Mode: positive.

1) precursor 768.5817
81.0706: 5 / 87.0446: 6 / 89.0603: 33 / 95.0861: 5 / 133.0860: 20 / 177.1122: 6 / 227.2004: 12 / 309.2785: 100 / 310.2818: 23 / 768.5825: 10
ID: Small ions: 89.0603 C4H9O2+, 87.0446 C4H7O2+, 81.0706 C6H9+. No formula scored well. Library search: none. RT = 5.9 min

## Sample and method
Organism: Homo sapiens
Mass spectrometer: Q Exactive
Preparation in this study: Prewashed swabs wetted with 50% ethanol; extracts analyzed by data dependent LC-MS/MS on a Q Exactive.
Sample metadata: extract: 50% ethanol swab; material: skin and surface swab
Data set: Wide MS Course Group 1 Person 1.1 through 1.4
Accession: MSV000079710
